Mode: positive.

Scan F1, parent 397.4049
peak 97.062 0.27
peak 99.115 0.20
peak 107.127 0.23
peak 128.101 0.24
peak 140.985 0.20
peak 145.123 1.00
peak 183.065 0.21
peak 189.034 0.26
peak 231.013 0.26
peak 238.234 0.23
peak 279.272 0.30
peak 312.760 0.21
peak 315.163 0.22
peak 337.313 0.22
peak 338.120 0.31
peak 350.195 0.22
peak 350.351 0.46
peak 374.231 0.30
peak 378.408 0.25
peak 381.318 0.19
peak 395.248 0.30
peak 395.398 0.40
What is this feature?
Ion formula probably C26H53O2+. Much of the strong signal is not assigned to this ion. Retention time: 483 s.

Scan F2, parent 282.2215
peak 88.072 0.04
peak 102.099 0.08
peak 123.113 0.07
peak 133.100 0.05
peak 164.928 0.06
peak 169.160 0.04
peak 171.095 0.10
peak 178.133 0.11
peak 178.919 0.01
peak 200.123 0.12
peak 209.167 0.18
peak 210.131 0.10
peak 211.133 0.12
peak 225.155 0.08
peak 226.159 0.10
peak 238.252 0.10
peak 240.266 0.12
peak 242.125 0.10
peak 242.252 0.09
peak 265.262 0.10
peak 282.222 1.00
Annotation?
Mass differences fit C4H8 to 226.159. Low-mass fragments fit 169.160 C11H21O+. Formula: undetermined. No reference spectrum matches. Retention time: 474 s.

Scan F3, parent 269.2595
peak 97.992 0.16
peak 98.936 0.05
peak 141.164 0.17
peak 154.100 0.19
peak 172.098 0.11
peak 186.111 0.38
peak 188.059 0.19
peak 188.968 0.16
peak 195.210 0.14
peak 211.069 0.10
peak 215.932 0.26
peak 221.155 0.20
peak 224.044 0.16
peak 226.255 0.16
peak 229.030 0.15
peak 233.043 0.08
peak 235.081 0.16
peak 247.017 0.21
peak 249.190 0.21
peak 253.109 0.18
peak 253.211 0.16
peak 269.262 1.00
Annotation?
Mass differences fit HNCO to 226.255. Low-mass fragments fit 141.164 C10H21+. Formula: undetermined. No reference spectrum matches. Retention time: 312 s.

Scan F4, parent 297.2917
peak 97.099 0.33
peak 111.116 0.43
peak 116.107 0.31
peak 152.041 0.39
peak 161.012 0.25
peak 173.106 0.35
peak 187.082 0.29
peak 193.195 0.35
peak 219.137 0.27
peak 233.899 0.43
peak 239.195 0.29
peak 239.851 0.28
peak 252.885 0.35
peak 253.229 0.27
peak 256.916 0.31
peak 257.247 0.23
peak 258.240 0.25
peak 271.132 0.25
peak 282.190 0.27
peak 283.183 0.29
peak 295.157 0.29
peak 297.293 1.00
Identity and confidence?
Low-mass fragments fit 111.116 C8H15+. Formula: undetermined. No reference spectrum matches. Retention time: 513 s.

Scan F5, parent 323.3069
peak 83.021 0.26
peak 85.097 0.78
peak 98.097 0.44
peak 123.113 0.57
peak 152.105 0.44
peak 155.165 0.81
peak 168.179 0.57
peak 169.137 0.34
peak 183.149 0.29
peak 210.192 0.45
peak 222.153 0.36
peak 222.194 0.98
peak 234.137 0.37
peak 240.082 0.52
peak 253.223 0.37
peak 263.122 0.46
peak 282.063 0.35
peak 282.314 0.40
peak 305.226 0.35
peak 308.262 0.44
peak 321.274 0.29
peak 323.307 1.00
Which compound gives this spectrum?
Low-mass fragments fit 98.097 C6H12N+. Formula: undetermined. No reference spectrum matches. Retention time: 435 s.

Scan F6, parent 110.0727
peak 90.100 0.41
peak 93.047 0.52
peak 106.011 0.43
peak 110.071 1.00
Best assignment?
Ion formula probably C5H8N3+. This scan alone may not settle the call. Retention time: 540 s.

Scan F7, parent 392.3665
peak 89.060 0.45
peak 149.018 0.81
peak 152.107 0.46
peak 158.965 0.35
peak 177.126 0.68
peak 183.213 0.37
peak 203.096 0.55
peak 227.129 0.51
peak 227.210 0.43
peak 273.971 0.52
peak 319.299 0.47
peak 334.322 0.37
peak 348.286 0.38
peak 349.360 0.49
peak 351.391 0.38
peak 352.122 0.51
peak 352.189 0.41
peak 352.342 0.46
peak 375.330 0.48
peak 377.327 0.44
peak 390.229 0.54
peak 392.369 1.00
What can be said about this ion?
Mass differences fit HNCO to 349.360. Low-mass fragments fit 89.060 C4H9O2+. Commonly read as 89.060 (polyethylene glycol unit), though other structures fit. Formula: undetermined. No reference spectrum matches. Retention time: 502 s.

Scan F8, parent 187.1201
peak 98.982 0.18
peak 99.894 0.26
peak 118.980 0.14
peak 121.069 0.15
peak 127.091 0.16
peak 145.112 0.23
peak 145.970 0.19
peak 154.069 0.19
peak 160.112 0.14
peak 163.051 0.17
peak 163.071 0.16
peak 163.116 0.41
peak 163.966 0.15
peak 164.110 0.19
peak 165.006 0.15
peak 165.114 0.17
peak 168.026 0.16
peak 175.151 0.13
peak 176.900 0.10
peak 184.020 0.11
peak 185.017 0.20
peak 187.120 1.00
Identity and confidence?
Ion formula probably C10H16N2Na+. This ion alone may not settle the call. Much of the strong signal is not assigned to this ion. Retention time: 261 s.

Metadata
Source: Pan troglodytes
Acquired on: maXis
Preparation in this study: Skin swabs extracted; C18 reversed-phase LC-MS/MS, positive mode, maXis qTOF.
Study design: Skin swabs from Hadza people and from chimpanzees, plus environmental items such as repellents, were profiled by untargeted LC-MS/MS. The design compares skin of different body sites and species against control blanks.
Material: skin swab
Method: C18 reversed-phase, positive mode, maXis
Study: Skin of the Hadza - C18-LC-MS/MS Positive Polarity
